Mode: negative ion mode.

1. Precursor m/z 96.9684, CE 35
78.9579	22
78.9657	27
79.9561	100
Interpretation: Reads as inorganic or metal-containing ion. This scan alone may not settle the call. The spectrum may be mixed. Retention time: 15.5 min.

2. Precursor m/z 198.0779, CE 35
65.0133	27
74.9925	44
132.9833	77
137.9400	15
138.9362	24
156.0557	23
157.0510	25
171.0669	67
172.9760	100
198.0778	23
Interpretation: Precursor loses HCN to 171.0669. Low-mass fragments fit 171.0669 C8H11O4-. Retention time: 15.5 min.

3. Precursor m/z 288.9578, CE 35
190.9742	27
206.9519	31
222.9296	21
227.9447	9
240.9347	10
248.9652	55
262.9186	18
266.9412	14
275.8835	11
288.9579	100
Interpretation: Reads as inorganic or metal-containing ion. Retention time: 15.6 min.

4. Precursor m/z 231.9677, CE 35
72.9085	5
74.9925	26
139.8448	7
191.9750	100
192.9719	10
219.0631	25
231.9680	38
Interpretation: Reads as inorganic or metal-containing ion. Retention time: 15.6 min.

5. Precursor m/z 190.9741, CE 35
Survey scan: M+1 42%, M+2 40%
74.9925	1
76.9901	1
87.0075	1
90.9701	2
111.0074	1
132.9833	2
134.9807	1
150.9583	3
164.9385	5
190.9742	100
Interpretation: Precursor loses HPO3 to 111.0074. Retention time: 15.8 min.

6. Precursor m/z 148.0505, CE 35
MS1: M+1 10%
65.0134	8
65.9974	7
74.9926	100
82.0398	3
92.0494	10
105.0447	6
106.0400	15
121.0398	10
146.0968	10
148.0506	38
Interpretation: Precursor loses HCN to 121.0398, C2H2O to 106.0400. Retention time: 15.9 min.

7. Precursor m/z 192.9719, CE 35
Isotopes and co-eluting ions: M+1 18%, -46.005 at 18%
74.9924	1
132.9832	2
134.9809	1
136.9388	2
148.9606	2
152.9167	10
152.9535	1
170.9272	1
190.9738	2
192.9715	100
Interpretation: Reads as inorganic or metal-containing ion. Retention time: 16.0 min.

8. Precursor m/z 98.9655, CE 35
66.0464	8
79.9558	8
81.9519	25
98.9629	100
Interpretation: Reads as inorganic or metal-containing ion. This scan alone may not settle the call. The spectrum may be mixed. Retention time: 16.1 min.

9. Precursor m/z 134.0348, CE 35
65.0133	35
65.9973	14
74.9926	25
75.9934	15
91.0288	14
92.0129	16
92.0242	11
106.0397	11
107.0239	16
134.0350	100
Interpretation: Precursor loses HCN to 107.0239, CO to 106.0397, C2H2O to 92.0242, HNCO to 91.0288. The spectrum may be mixed. Retention time: 16.2 min.

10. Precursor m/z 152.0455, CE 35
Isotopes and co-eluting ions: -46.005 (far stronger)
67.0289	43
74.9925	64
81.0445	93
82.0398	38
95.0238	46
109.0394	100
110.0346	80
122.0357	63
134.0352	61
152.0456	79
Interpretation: Precursor loses H2O to 134.0352, CH2O to 122.0357, C2H2O to 110.0346, HNCO to 109.0394. Low-mass fragments fit 122.0357 C5H4N3O-. Retention time: 16.3 min.

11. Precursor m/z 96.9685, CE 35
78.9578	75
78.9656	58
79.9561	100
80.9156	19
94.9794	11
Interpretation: Reads as inorganic or metal-containing ion. The spectrum may be mixed. Retention time: 16.4 min.

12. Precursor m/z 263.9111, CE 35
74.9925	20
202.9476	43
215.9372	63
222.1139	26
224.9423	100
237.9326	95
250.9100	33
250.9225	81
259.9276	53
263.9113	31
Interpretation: Reads as inorganic or metal-containing ion. Retention time: 16.5 min.

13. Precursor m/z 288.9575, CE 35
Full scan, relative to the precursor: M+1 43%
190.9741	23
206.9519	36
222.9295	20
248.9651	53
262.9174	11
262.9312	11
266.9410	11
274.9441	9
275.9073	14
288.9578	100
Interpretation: Reads as inorganic or metal-containing ion. Retention time: 16.5 min.

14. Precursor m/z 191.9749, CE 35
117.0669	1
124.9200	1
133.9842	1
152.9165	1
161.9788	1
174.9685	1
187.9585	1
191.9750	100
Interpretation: Reads as inorganic or metal-containing ion. Retention time: 16.6 min.

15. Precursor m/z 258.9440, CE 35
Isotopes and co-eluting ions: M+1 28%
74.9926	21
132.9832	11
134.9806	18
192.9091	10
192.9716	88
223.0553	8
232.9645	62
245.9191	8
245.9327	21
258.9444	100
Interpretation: Reads as inorganic or metal-containing ion. Retention time: 16.7 min.

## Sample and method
Mass spectrometer: Q Exactive
Study design: Stable-isotope probing of natural marine microbial communities from Puget Sound seawater spiked with 13C7,15N-labelled homarine. Particulate samples were collected over a time course (0 to 96 hours) to track homarine degradation products, with unamended seawater as control.
Material: marine particulate matter on filter
Treatment: unamended control (no labelled homarine)
Setting: Puget Sound seawater, 8 m depth, summer
Method: HILIC negative mode DDA
Time: 0 hours
Latitude and longitude as deposited: 48.15 N, 123.01 W
Project: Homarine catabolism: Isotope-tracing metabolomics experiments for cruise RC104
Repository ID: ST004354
